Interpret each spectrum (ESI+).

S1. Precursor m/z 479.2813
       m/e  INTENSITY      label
   253.195        100  C19H25+
   255.209         57  C19H27+
   109.105         55
   381.312         51 C27H41O+ (loss of H2O4S)
   254.202         51
   461.273         47 C27H41O4S+ (loss of H2O)
   213.165         42
   399.322         34 C27H43O2+ (loss of SO3)
   199.149         30  C15H19+
   145.103         30  C8H17S+
   271.208         29
   201.166         26 C12H25S+
   147.120         25  C8H19S+
   159.119         24  C9H19S+
   239.179         20  C18H23+
   161.133         20  C12H17+
   363.305         20 C24H43S+
   187.151         19 C11H23S+
   211.151         18 C13H23S+
   227.178         18  C17H23+
   173.132         18  C13H17+
   215.178         17  C16H23+
Result: Tentative composition C27H43O5S+. Retention 5.0 min.

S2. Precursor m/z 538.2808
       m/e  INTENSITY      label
   148.008        100 C4H6NO3S+
   459.307         62 C26H44NaO5+ (loss of HNO2S)
   443.309         59 C26H44NaO4+ (loss of HNO3S)
   441.294         57 C26H42NaO4+ (loss of H3NO3S)
   255.211         51  C19H27+
   211.149         33
   461.317         31
   253.195         30
   484.246         30
   145.104         24  C8H17S+
   502.232         23
   460.310         23
   368.303         22
   502.269         22
   239.180         21
   271.212         20
   367.296         20
   520.269         20 C26H43NNaO6S+ (loss of H2O)
   159.121         19  C9H19S+
   349.287         18
   147.120         17  C8H19S+
   230.049         15 C9H12NO4S+
Result: Likely Taurocholic acid, CC(CCC(=O)NCCS(=O)(=O)O)C1CCC2C3C(O)CC4CC(O)CCC4(C)C3CC(O)C12C or a close isomer (C26H45NO7S, [M+Na]+). Likely class: Steroids and steroid derivatives. A better scan would help confirm this. Retention 4.3 min.
Candidates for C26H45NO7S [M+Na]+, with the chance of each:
CC(CCC(=O)NCCS(=O)(=O)O)C1CCC2C3(O)CCC4CC(O)CCC4(C)C3CC(O)C12C, p=7%
Taurocholic acid, CC(CCC(=O)NCCS(=O)(=O)O)C1CCC2C3C(O)CC4CC(O)CCC4(C)C3CC(O)C12C, p=6%
CC(CC(=O)NCCS(=O)(=O)O)CC1CCC2C3C(O)CC4CC(O)CCC4(C)C3CC(O)C12C, p=4%
other, p=83%

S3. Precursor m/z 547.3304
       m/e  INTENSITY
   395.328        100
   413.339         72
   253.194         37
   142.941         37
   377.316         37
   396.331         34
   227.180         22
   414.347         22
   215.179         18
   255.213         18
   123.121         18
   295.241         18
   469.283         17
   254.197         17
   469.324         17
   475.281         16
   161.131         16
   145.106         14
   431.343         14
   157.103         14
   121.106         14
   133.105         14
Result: Ion C28H51O8S+, likely [M+H]+ of C28H50O8S; structure open. Much of the strong signal is not assigned to this ion. Retention 5.0 min.

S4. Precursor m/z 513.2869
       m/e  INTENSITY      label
   397.308        100
   145.103         49  C8H17S+
   253.196         49
   379.297         47
   415.319         44 C27H43O3+ (loss of H2O4S)
   251.182         40 C16H27S+
   159.119         38  C9H19S+
   173.135         32 C10H21S+
   225.165         30
   398.311         29
   213.168         28 C13H25S+
   211.149         27
   383.292         27 C26H39O2+
   187.149         26  C14H19+
   269.192         25
   365.273         25 C19H41O4S+
   197.132         25  C15H17+
   297.218         24 C21H29O+
   227.183         23 C14H27S+
   201.168         23 C12H25S+
   271.201         23
   255.210         23  C19H27+
Result: Ion formula C27H45O7S+; adduct and structure open. Likely class: Steroids and steroid derivatives. Retention 4.4 min.

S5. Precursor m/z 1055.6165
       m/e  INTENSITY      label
   459.342        100
   539.300         75
   441.332         44
   460.346         30
   540.303         24
   442.336         12
   481.298          9
   463.287          9
   521.290          7
   541.301          6
   975.660          5 C54H96NaO11S+ (loss of SO3)
   477.355          5
   461.347          4
   503.278          4
   464.291          4
   482.300          3
Result: Tentative composition C54H96NaO14S2+. Retention 5.2 min.

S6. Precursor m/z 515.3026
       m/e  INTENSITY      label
   461.267        100 C27H41O4S+ (loss of 3 H2O)
   143.088         95  C8H15S+
   225.164         90  C17H21+
   381.313         82
   251.178         80  C19H23+
   169.104         66 C10H17S+
   363.303         57
   379.192         54
   197.132         48  C15H17+
   145.102         46  C11H13+
   253.195         39  C19H25+
   399.321         39
   183.118         35  C14H15+
   185.135         34 C11H21S+
   255.210         34  C19H27+
   281.226         30  C21H29+
   462.276         29
   211.149         29
   171.119         29 C10H19S+
   382.310         29
   157.105         28  C9H17S+
   479.282         27 C27H43O5S+ (loss of 2 H2O)
Result: Ion formula C27H47O7S+; adduct and structure open. Likely class: Steroids and steroid derivatives. A better scan would help confirm this. Retention 4.8 min.

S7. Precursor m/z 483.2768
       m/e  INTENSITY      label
   367.296        100
   349.287         71
   251.181         31
   368.306         23
   215.180         20  C16H23+
   241.195         19  C18H25+
   279.214         17
   227.181         17 C14H27S+
   173.132         16  C13H17+
   253.194         16  C19H25+
   298.224         16
   225.167         15 C14H25S+
   213.161         15  C16H21+
   269.198         15
   133.103         14  C7H17S+
   145.105         14  C8H17S+
   199.152         14 C12H23S+
   255.213         14 C16H31S+
   350.295         14
   161.137         12
   143.086         12  C11H11+
   211.148         12  C16H19+
Result: Ion formula C26H43O6S+; adduct and structure open. Likely class: Steroids and steroid derivatives. Retention 4.2 min.

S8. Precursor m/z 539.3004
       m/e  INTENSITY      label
   459.342        100 C27H48NaO4+ (loss of SO3)
   460.347         30
   441.332         20 C27H46NaO3+ (loss of H2O4S)
   442.335          5
   461.349          5
   477.353          4
Result: Ion C27H48NaO7S+, likely [M+Na]+ of C27H48O7S; structure open. Likely class: Steroids and steroid derivatives. Retention 5.2 min.

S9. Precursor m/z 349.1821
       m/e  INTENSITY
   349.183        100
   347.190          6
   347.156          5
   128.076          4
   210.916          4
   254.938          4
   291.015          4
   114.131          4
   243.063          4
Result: Ion formula C14H30NaO8+; adduct and structure open. This ion alone may not settle the call. Retention 2.6 min.

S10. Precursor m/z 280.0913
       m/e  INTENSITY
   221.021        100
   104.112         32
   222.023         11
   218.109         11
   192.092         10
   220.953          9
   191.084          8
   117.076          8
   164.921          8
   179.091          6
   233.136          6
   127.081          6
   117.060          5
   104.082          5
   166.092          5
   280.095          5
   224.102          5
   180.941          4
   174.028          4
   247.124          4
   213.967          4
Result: [M+Na]+ of C8H20NO6P; best candidate, uncertain: Glycero-3-phosphocholine, C[N+](C)(C)CCOP(=O)([O-])OCC(O)CO. Much of the strong signal is not assigned to this ion. Retention 0.3 min.

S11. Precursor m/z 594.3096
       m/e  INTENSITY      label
   469.293        100
   470.294         21
   514.358         18
   148.007         13 C4H6NO3S+
   469.200          9
   516.377          8
   510.315          8
   281.104          7
   515.365          6
   451.291          6
   558.291          6
   415.231          5
   591.257          5
   471.302          5
   541.279          5
   498.366          5
   349.154          5
   540.272          5
   147.124          4
   452.306          4 C22H46NO6S+
   251.176          4
   515.318          4
Result: Ion C29H49NNaO8S+, likely [M+Na]+ of C29H49NO8S; structure open. Likely class: Steroids and steroid derivatives. A better scan would help confirm this. Retention 4.1 min.

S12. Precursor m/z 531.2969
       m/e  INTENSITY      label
   397.308        100
   379.298         84
   251.180         68  C19H23+
   415.319         60
   253.195         50  C19H25+
   145.102         45  C11H13+
   361.286         36
   225.164         35  C17H21+
   297.218         30
   169.104         30 C10H17S+
   171.120         25 C10H19S+
   380.300         25
   197.134         25 C12H21S+
   398.311         25
   143.087         23  C11H11+
   201.165         23
   159.120         22  C9H19S+
   199.150         22
   183.120         21 C11H19S+
   459.250         20
   109.104         19
   211.151         18 C13H23S+
Result: Ion formula C27H47O8S+; adduct and structure open. Likely class: Steroids and steroid derivatives. Retention 4.5 min.

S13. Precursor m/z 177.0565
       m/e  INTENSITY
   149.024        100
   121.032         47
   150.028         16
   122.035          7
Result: Tentative composition C7H13O3S+. Possibly formed in the source. Much of the strong signal is not assigned to this ion. Retention 4.9 min.

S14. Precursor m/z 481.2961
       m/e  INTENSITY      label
   255.210        100  C19H27+
   351.304         80
   254.204         69
   213.165         49  C16H21+
   463.287         46 C27H43O4S+ (loss of H2O)
   367.300         40
   253.195         39  C19H25+
   349.288         36  C26H37+
   241.194         32  C18H25+
   147.119         30  C8H19S+
   159.119         29  C9H19S+
   161.134         28  C9H21S+
   187.150         23 C11H23S+
   199.150         22
   133.104         21  C7H17S+
   107.089         20
   173.135         20 C10H21S+
   145.104         19  C8H17S+
   121.105         19
   185.134         19 C11H21S+
   171.120         18 C10H19S+
   383.322         18
Result: Ion C27H45O5S+, likely [M+H-2H2O]+ of C27H48O7S; structure open. Likely class: Steroids and steroid derivatives. Retention 4.6 min.

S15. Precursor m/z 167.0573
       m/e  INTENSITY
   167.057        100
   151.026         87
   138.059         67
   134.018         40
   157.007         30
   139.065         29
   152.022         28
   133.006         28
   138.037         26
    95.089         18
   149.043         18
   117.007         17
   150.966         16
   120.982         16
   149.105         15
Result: Tentative composition C6H7N4O2+. A better scan would help confirm this. Much of the strong signal is not assigned to this ion. Retention 3.1 min.

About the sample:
Source given for the study: animalia
Instrument: maXis
Preparation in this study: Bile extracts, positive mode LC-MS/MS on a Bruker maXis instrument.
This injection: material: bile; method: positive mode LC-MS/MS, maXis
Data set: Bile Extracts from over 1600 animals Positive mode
Tags: Bile Acids, Animals, Bile Salts
Repository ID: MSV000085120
